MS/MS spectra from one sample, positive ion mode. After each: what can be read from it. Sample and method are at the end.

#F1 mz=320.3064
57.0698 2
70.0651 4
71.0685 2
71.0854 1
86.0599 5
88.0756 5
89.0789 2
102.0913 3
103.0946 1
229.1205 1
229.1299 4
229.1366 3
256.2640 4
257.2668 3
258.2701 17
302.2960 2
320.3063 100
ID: Mass differences fit H2O to 302.2960. Small ions: 102.0913 C5H12NO+, 88.0756 C4H10NO+, 86.0599 C4H8NO+, 71.0854 C5H11+, 70.0651 C4H8N+, 57.0698 C4H9+. Collision energy 30.

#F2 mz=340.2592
60.0808 3 C3H10N+
69.0699 6 C5H9+
87.0440 3 C4H7O2+
89.0596 6
96.0807 16 C6H10N+
113.1072 9 C6H13N2+
114.0913 21 C6H12NO+
129.0910 2 C7H13O2+
133.0860 4
136.0619 5
209.1648 25 C12H21N2O+
226.1913 4 C12H24N3O+
227.1754 13 C12H23N2O2+
229.1193 9
229.1250 22
229.1299 34
229.1334 28
229.1360 20
229.1405 8
322.2488 46 C18H32N3O2+ (H2O lost)
323.2064 9
340.2592 100 C18H34N3O3+ precursor
ID: Tentative composition C18H34N3O3+. Collision energy 30.
Candidates, with the chance of each: O=C1CCCCCNC(=O)CCCCCNC(=O)CCCCCN1 as [M+H]+: 0.44 | 6-[6-(6-aminohexanoylamino)hexanoylamino]hexanoic acid, NCCCCCC(=O)NCCCCCC(=O)NCCCCCC(=O)O as [M+H-H2O]+: 0.05 | 5-[4,6-bis(5-hydroxypentyl)-1,3,5-triazin-2-yl]pentan-1-ol, OCCCCCc1nc(CCCCCO)nc(CCCCCO)n1 as [M+H]+: 0.03 | something else: 0.48

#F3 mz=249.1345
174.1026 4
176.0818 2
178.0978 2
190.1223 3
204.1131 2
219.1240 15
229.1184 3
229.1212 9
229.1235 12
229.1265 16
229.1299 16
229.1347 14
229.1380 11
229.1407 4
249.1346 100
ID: Mass differences fit CH2O to 219.1240, CH3NO to 204.1131, C2H5NO2 to 174.1026. Small ions: 174.1026 C10H12N3+. Collision energy 30.
